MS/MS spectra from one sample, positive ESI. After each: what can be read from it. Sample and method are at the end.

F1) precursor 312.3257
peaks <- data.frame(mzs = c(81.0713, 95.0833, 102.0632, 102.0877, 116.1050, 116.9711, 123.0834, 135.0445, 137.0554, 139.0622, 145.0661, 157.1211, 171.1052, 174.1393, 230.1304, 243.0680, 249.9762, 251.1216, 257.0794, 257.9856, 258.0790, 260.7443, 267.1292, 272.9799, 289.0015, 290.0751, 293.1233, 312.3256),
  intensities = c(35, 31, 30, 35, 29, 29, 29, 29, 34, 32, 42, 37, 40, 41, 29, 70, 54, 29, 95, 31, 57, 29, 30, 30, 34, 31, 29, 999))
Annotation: Tentative composition C20H42NO+. This scan alone may not settle the call. Observed at 672 s.

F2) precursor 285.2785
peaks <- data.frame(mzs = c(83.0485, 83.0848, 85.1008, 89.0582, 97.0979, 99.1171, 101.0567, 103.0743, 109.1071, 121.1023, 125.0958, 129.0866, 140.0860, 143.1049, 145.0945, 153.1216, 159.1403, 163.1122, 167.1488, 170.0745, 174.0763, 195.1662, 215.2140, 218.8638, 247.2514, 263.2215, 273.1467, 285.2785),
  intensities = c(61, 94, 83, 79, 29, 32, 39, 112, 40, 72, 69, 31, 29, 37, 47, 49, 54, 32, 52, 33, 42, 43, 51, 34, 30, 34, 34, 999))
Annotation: The ion is C18H37O2+. Observed at 655 s.

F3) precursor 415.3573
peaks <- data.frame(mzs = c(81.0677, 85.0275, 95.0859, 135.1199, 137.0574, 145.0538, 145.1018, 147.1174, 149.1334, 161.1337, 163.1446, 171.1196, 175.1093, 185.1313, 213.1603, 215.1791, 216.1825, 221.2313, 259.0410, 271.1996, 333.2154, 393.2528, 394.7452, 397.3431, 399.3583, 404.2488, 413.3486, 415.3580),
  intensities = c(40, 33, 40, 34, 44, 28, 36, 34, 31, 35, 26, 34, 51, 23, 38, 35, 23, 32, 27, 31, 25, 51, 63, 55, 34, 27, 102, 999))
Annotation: Tentative composition C28H47O2+. Observed at 665 s.

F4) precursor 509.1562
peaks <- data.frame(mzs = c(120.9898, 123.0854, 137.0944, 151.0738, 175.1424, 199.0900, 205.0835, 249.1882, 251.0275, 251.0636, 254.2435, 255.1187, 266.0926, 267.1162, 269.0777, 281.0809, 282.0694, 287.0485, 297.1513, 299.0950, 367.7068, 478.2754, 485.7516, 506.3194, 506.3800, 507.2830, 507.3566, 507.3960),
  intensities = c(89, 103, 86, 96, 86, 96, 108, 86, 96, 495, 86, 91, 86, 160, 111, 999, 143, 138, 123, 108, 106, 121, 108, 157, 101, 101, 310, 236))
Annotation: Not annotated. Observed at 656 s.

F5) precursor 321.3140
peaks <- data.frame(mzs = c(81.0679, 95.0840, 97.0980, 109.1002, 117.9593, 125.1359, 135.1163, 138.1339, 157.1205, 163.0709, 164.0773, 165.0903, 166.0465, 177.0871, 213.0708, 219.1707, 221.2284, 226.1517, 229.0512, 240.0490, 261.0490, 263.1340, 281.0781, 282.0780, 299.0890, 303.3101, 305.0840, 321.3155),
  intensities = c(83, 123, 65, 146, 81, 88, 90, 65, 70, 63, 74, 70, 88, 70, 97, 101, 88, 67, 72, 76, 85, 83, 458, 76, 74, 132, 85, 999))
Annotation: The ion is C22H41O+. This scan alone may not settle the call. Observed at 677 s.

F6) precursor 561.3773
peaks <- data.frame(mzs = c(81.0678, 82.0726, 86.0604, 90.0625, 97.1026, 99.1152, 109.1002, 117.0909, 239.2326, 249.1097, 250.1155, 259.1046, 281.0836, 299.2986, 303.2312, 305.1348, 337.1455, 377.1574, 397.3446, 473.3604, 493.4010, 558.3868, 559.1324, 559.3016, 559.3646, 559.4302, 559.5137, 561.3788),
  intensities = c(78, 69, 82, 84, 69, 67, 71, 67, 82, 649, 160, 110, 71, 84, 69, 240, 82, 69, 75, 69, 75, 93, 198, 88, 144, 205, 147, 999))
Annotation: Tentative composition C33H53O7+. Observed at 652 s.

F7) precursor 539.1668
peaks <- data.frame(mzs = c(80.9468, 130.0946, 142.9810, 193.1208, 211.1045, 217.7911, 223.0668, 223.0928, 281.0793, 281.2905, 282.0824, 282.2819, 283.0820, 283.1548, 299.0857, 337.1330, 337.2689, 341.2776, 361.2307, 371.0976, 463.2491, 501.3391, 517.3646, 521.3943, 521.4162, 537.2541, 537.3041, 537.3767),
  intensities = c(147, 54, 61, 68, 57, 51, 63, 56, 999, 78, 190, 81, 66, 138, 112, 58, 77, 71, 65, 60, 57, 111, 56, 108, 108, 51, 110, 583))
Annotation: The ion is C30H28NaO8+. Observed at 653 s.

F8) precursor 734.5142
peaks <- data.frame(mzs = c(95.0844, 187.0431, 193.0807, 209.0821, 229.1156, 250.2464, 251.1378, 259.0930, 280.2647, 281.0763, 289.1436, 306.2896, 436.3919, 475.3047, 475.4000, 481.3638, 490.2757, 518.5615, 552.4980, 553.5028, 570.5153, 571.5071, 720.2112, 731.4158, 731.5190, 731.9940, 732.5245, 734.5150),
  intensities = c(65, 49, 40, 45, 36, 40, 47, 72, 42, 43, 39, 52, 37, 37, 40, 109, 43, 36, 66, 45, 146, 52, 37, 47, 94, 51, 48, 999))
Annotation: A weak lead: HexCer 34:3;O3, C40H73NO9, [M+Na]+. This ion alone may not settle the call. (p = 0.63). Observed at 657 s.
Assigned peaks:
  m/z 95.0844 C7H11+
  m/z 187.0431 C4H11O8+
  m/z 209.0821 C14H11NO+•
  m/z 259.0930 C13H16NaO4+
  m/z 289.1436 C17H21O4+
  m/z 436.3919 C29H51NNa+
  m/z 481.3638 C30H50NaO3+
  m/z 490.2757 C25H41NNaO7+
  m/z 518.5615 C36H72N+
  m/z 552.4980 C34H66NO4+
  m/z 570.5153 C36H69NNaO2+
  m/z 734.5150 C40H73NNaO9+ (precursor)

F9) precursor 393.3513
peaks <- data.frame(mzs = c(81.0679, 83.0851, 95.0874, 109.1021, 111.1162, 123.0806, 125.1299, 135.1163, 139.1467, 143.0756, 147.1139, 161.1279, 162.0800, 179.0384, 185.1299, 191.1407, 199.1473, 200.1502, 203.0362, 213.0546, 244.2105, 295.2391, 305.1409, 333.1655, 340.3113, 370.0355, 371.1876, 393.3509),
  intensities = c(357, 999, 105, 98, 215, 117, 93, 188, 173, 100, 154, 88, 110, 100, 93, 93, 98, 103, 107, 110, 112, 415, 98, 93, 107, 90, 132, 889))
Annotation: Tentative composition C29H45+. (p = 0.62). Observed at 658 s.
Assigned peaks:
  m/z 83.0851 C6H11+
  m/z 111.1162 C8H15+
  m/z 135.1163 C10H15+
  m/z 139.1467 C10H19+
  m/z 199.1473 C15H19+
  m/z 295.2391 C22H31+
  m/z 340.3113 C25H40+•
  m/z 393.3509 C29H45+ (precursor)

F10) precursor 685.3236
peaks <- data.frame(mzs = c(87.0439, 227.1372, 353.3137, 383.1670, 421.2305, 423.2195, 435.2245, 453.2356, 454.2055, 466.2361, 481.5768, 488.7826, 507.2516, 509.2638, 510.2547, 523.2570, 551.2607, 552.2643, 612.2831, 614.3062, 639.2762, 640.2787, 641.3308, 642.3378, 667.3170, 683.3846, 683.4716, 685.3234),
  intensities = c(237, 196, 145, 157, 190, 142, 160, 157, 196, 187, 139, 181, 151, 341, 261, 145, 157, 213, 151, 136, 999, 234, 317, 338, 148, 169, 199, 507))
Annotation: Tentative composition C37H49O12+. This ion alone may not settle the call. Observed at 664 s.

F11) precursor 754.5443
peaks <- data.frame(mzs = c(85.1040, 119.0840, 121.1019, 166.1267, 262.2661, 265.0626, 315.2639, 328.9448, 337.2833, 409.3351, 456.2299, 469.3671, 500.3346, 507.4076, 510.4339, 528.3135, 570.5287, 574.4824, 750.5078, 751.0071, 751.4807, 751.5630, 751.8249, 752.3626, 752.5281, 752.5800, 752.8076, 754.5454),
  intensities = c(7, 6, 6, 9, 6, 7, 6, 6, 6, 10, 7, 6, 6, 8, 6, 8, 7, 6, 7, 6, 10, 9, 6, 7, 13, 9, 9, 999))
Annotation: Tentative composition C40H77NNaO10+. This scan alone may not settle the call. Observed at 665 s.

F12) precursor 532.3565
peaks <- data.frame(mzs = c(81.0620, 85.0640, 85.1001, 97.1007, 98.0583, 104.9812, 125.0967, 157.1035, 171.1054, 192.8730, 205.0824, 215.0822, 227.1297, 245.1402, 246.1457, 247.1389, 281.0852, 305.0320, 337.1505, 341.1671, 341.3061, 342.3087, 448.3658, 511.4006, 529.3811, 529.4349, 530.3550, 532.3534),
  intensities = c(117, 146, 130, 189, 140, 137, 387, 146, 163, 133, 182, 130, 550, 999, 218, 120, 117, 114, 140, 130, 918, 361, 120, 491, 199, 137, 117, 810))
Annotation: Small ions: 97.1007 C7H13+, 85.1001 C6H13+. Observed at 666 s.

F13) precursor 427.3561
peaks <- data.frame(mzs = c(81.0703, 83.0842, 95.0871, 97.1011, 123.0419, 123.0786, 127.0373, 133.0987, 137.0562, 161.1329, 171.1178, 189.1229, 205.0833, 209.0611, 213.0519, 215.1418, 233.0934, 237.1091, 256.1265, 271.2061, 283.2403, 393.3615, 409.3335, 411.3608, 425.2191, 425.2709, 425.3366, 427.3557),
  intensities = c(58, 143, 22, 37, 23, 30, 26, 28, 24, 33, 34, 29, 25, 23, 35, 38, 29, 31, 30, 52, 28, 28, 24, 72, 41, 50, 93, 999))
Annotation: The ion is C29H47O2+. Observed at 677 s.

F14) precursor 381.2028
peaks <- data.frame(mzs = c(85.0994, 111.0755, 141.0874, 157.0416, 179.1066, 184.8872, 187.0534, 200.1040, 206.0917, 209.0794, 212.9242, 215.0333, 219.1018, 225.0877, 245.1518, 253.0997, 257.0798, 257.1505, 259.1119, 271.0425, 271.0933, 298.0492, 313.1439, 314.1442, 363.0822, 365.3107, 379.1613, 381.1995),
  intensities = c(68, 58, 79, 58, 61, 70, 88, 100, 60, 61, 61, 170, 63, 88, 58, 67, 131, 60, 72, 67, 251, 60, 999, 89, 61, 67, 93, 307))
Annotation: Tentative composition C22H30NaO4+. This scan alone may not settle the call. Observed at 651 s.

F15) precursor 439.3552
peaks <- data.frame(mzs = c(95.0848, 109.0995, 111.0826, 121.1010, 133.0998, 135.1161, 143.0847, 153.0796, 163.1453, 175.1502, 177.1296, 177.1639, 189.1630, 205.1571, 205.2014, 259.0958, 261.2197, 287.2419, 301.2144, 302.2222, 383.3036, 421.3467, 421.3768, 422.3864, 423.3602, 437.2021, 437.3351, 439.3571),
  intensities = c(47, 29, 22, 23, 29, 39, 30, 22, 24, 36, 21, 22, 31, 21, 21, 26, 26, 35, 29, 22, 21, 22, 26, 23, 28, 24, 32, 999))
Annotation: The ion is C30H47O2+. Observed at 657 s.

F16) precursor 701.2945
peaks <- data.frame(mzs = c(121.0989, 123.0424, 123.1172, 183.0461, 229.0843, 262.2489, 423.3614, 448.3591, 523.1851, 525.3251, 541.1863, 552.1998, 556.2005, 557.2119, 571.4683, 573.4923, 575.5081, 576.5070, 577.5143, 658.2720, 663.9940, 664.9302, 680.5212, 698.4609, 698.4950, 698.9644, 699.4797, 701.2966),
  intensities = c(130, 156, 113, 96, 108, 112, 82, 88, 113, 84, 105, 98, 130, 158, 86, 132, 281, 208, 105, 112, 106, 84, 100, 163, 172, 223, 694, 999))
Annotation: Small ions: 123.1172 C9H15+. Observed at 651 s.

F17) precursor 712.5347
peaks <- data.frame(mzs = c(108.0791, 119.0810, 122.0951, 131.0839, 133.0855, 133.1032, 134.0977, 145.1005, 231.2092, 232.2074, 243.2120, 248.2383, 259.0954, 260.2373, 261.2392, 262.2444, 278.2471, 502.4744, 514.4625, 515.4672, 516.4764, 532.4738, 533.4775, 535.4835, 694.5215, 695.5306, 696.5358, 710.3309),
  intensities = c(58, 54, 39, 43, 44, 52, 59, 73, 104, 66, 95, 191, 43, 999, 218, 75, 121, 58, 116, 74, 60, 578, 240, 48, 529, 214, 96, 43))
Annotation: A weak lead: HexCer 34:3;O3, C40H73NO9, [M+H]+. (p = 0.57). Observed at 657 s.
Assigned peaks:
  m/z 131.0839 C10H11+
  m/z 145.1005 C11H13+
  m/z 231.2092 C17H27+
  m/z 259.0954 C15H15O4+
  m/z 260.2373 C18H30N+
  m/z 278.2471 C18H32NO+
  m/z 514.4625 C34H60NO2+
  m/z 516.4764 C34H62NO2+
  m/z 532.4738 C34H62NO3+
  m/z 694.5215 C40H72NO8+
  m/z 695.5306 C40H73NO8+•

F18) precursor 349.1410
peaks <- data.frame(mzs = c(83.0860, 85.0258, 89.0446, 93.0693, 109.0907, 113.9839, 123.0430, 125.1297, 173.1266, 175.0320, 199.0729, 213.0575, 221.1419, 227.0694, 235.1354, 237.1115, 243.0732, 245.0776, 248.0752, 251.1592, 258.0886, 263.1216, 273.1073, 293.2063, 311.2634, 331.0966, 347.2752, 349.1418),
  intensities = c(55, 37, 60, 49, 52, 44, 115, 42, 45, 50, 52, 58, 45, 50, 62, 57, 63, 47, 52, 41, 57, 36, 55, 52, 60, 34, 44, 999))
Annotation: The ion is C20H22NaO4+. This ion alone may not settle the call. Observed at 676 s.

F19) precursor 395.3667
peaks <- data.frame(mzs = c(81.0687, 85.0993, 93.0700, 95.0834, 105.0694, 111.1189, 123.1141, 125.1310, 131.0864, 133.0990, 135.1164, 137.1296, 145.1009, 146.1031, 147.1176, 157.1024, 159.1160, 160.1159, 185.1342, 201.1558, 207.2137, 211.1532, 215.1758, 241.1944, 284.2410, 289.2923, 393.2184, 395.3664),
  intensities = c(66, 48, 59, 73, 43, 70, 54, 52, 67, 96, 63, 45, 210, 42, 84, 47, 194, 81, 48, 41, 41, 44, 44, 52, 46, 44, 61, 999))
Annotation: Tentative composition C29H47+. This scan alone may not settle the call. Observed at 671 s.

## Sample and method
Sample origin: Citrus sinensis
Instrument: maXis 4G
Preparation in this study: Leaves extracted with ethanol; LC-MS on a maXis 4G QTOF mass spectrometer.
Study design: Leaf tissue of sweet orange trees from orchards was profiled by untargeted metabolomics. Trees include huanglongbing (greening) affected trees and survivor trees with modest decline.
Method: maXis 4G LC-MS
Extract: ethanol
Material: leaf
Dataset: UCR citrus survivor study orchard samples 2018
